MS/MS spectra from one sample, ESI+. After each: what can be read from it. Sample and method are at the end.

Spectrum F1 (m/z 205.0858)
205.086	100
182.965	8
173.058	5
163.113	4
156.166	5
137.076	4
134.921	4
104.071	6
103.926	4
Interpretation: Best ion formula, uncertain: C12H13O3+. This scan alone may not settle the call. Eluted at 387 s.

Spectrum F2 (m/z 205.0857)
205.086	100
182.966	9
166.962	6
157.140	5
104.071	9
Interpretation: Best ion formula, uncertain: C12H13O3+. Eluted at 398 s.

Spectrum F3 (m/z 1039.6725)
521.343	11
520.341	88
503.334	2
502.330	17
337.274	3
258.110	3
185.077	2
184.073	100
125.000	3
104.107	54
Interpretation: Best ion formula, uncertain: C52H101N2O14P2+. Class: Glycerophospholipids. Eluted at 408 s.
Peaks: m/z 184.073 C5H15NO4P+; m/z 104.107 C5H14NO+

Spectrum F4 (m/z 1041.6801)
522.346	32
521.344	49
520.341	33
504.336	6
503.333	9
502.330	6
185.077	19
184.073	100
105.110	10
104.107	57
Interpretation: Best ion formula, uncertain: C52H101N2O14P2+. The selected precursor is its M+2 isotope peak. Eluted at 411 s.

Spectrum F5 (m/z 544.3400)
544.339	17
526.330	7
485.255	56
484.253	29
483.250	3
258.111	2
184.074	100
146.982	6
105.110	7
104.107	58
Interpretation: Probably LPC 20:4, C28H50NO7P, as [M+H]+. Eluted at 416 s.
Peaks: m/z 544.339 C28H51NO7P+ precursor; m/z 526.330 C28H49NO6P+ loss of H2O; m/z 184.074 C5H15NO4P+; m/z 104.107 C5H14NO+

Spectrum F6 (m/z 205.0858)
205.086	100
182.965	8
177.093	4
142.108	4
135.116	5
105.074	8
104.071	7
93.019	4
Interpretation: Best ion formula, uncertain: C12H13O3+. This scan alone may not settle the call. Eluted at 425 s.

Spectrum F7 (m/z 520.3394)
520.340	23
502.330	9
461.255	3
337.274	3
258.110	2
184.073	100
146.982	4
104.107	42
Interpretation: Likely formula C26H50NO7P ([M+H]+, ion C26H51NO7P+). Class: Glycerophospholipids. Eluted at 431 s.
Peaks: m/z 520.340 C26H51NO7P+ precursor; m/z 502.330 C26H49NO6P+ loss of H2O; m/z 184.073 C5H15NO4P+; m/z 104.107 C5H14NO+

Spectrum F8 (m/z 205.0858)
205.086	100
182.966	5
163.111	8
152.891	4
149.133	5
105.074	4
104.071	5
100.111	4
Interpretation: Best ion formula, uncertain: C12H13O3+. This scan alone may not settle the call. Eluted at 435 s.

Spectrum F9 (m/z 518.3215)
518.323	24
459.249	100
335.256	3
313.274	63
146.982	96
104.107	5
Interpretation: A weak lead: LPC 16:0, C24H50NO7P, [M+Na]+. Eluted at 440 s.
Peaks: m/z 518.323 C24H50NNaO7P+ precursor; m/z 459.249 C21H41NaO7P+ loss of C3H9N; m/z 313.274 C19H37O3+; m/z 146.982 C2H5NaO4P+; m/z 104.107 C5H14NO+

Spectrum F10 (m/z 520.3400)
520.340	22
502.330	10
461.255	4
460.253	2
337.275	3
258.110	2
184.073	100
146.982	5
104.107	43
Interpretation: Likely formula C26H50NO7P ([M+H]+, ion C26H51NO7P+). Class: Glycerophospholipids. Eluted at 440 s.
Peaks: m/z 520.340 C26H51NO7P+ precursor; m/z 502.330 C26H49NO6P+ loss of H2O; m/z 184.073 C5H15NO4P+; m/z 104.107 C5H14NO+

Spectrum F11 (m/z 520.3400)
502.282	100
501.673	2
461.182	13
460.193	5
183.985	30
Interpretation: Ion formula C26H51NO7P+; adduct and structure open. This scan alone may not settle the call. Some main peaks are unassigned, so the spectrum may be mixed. Eluted at 440 s.

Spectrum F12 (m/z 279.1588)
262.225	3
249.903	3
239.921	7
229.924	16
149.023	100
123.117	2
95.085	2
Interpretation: Likely formula C16H22O4 ([M+H]+, ion C16H23O4+). Class: Benzene and substituted derivatives. Eluted at 441 s.
Possible structures for C16H22O4 [M+H]+ (probability): Dibutyl phthalate, CCCCOC(=O)c1ccccc1C(=O)OCCCC: 0.30; Diisobutyl phthalate, CC(C)COC(=O)c1ccccc1C(=O)OCC(C)C: 0.08; MEHP, CCCCC(CC)COC(=O)c1ccccc1C(=O)O: 0.05; Octyl hydrogen phthalate, CCCCCCCCOC(=O)c1ccccc1C(=O)O: 0.05; other: 0.52
Peaks: m/z 149.023 C8H5O3+

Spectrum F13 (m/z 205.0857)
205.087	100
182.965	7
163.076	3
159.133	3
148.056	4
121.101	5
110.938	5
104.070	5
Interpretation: Best ion formula, uncertain: C12H13O3+. This scan alone may not settle the call. Eluted at 442 s.

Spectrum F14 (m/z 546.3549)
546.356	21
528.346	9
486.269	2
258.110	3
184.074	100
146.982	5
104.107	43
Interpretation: Probably LPC 20:3, C28H52NO7P, as [M+H]+. Eluted at 445 s.
Peaks: m/z 546.356 C28H53NO7P+ precursor; m/z 528.346 C28H51NO6P+ loss of H2O; m/z 184.074 C5H15NO4P+; m/z 104.107 C5H14NO+

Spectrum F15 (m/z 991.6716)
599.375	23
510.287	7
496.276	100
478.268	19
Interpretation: Best ion formula, uncertain: C48H101N2O14P2+. Eluted at 448 s.
Peaks: m/z 510.287 C30H40NO6+

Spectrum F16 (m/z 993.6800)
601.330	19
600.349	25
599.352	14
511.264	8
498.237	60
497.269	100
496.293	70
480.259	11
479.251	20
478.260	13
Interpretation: Best ion formula, uncertain: C48H101N2O14P2+. The selected precursor is its M+2 isotope peak. Eluted at 451 s.

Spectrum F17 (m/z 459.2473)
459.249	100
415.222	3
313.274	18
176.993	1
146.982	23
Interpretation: Tentatively C=COP(=O)(O)OCC(O)COC(=O)CCCCCCCCCCCCCCC or a related isomer (C21H41O7P, [M+Na]+). Class: Glycerophospholipids. Eluted at 452 s.
Possible structures for C21H41O7P [M+Na]+ (probability): C=COP(=O)(O)OCC(O)COC(=O)CCCCCCCCCCCCCCC: 0.25; CCCCCCCCCCCCCCCC(=O)OCC(O)COP1(=O)OCCO1 (in silico): 0.10; other: 0.65
Peaks: m/z 459.249 C21H41NaO7P+ precursor; m/z 415.222 C19H37NaO6P+ loss of C2H4O; m/z 313.274 C19H37O3+; m/z 146.982 C2H5NaO4P+

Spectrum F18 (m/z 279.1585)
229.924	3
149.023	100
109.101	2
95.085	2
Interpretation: Tentatively Dibutyl phthalate, CCCCOC(=O)c1ccccc1C(=O)OCCCC or a related isomer (C16H22O4, [M+H]+). Class: Benzene and substituted derivatives. Eluted at 455 s.
Possible structures for C16H22O4 [M+H]+ (probability): Dibutyl phthalate, CCCCOC(=O)c1ccccc1C(=O)OCCCC: 0.52; Diisobutyl phthalate, CC(C)COC(=O)c1ccccc1C(=O)OCC(C)C: 0.07; MEHP, CCCCC(CC)COC(=O)c1ccccc1C(=O)O: 0.05; other: 0.36
Peaks: m/z 149.023 C8H5O3+

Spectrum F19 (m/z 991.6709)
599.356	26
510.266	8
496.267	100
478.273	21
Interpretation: Ion formula C48H101N2O14P2+; adduct and structure open. This scan alone may not settle the call. Eluted at 457 s.
Peaks: m/z 496.267 C22H43NO9P+

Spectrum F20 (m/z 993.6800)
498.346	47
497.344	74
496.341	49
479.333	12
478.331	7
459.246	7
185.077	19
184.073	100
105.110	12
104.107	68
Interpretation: Best ion formula, uncertain: C48H101N2O14P2+. The selected precursor is its M+2 isotope peak. Eluted at 460 s.

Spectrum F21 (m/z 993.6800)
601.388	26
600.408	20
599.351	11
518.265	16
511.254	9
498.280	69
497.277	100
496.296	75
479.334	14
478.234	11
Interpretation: Best ion formula, uncertain: C48H101N2O14P2+. The selected precursor is its M+2 isotope peak. Eluted at 461 s.

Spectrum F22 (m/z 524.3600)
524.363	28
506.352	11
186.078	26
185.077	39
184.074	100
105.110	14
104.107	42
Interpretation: Best ion formula, uncertain: C26H53NO7P+. The selected precursor is its M+2 isotope peak. Eluted at 462 s.

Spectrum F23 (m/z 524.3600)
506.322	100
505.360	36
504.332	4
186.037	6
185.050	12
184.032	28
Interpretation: Best ion formula, uncertain: C26H53NO7P+. The selected precursor is its M+2 isotope peak. Eluted at 463 s.

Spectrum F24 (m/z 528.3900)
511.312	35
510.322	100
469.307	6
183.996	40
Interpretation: Best ion formula, uncertain: C29H54NO7+. This scan alone may not settle the call. Some main peaks are unassigned, so the spectrum may be mixed. Eluted at 464 s.

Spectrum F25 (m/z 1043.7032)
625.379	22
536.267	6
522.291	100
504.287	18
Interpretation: Ion formula C52H105N2O14P2+; adduct and structure open. This scan alone may not settle the call. Some main peaks are unassigned, so the spectrum may be mixed. Eluted at 467 s.

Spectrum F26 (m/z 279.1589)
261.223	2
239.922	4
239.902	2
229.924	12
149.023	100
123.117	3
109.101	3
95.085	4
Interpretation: Likely formula C16H22O4 ([M+H]+, ion C16H23O4+). Class: Benzene and substituted derivatives. Eluted at 469 s.
Possible structures for C16H22O4 [M+H]+ (probability): Dibutyl phthalate, CCCCOC(=O)c1ccccc1C(=O)OCCCC: 0.30; Diisobutyl phthalate, CC(C)COC(=O)c1ccccc1C(=O)OCC(C)C: 0.08; MEHP, CCCCC(CC)COC(=O)c1ccccc1C(=O)O: 0.05; Octyl hydrogen phthalate, CCCCCCCCOC(=O)c1ccccc1C(=O)O: 0.05; other: 0.52
Peaks: m/z 149.023 C8H5O3+; m/z 95.085 C7H11+

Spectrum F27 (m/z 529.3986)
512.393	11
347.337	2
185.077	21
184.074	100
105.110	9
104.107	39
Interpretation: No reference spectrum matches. Formula candidates: C25H58N2O7P+ 0.10. Small ions: 104.107 C5H14NO+. Often a marker: 104.107 (choline); isomers are possible. Eluted at 471 s.

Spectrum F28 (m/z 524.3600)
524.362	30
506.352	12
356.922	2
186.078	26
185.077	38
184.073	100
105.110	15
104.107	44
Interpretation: Best ion formula, uncertain: C26H53NO7P+. The selected precursor is its M+2 isotope peak. Eluted at 471 s.

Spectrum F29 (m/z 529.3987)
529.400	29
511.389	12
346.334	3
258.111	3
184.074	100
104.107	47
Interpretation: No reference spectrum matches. Formula candidates: C32H53N2O4+ 0.88. Top candidate: [M+H]+ of C32H52N2O4. If C32H53N2O4+: fragment formulas: 511.389 C32H51N2O3+, 104.107 C5H14NO+. Precursor loses H2O to 511.389. Eluted at 473 s.

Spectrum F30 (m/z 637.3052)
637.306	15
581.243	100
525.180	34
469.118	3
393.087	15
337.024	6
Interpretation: Best ion formula, uncertain: C33H51O8P2+. This ion alone may not settle the call. Eluted at 477 s.
Peaks: m/z 637.306 C33H51O8P2+ precursor; m/z 581.243 C29H43O8P2+ loss of C4H8; m/z 525.180 C25H35O8P2+; m/z 393.087 C15H23O8P2+; m/z 337.024 C11H15O8P2+

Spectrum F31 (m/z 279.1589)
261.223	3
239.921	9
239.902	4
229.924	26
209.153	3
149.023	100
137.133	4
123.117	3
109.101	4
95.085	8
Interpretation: Likely formula C16H22O4 ([M+H]+, ion C16H23O4+). Class: Benzene and substituted derivatives. Eluted at 481 s.
Possible structures for C16H22O4 [M+H]+ (probability): Dibutyl phthalate, CCCCOC(=O)c1ccccc1C(=O)OCCCC: 0.30; Diisobutyl phthalate, CC(C)COC(=O)c1ccccc1C(=O)OCC(C)C: 0.10; MEHP, CCCCC(CC)COC(=O)c1ccccc1C(=O)O: 0.04; other: 0.56
Peaks: m/z 149.023 C8H5O3+; m/z 109.101 C8H13+; m/z 95.085 C7H11+

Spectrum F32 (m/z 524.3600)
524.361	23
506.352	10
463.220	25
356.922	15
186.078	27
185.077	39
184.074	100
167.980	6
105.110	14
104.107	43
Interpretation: Best ion formula, uncertain: C26H53NO7P+. The selected precursor is its M+2 isotope peak. Eluted at 484 s.

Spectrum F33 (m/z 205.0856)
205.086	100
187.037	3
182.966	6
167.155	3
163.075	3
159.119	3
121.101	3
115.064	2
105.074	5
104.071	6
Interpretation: Best ion formula, uncertain: C12H13O3+. This scan alone may not settle the call. Eluted at 486 s.

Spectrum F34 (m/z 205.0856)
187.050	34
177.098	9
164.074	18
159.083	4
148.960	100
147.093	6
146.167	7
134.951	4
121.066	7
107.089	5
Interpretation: Best ion formula, uncertain: C12H13O3+. This scan alone may not settle the call. Some main peaks are unassigned, so the spectrum may be mixed. Eluted at 487 s.

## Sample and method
Instrument: LTQ Velos ETD
Study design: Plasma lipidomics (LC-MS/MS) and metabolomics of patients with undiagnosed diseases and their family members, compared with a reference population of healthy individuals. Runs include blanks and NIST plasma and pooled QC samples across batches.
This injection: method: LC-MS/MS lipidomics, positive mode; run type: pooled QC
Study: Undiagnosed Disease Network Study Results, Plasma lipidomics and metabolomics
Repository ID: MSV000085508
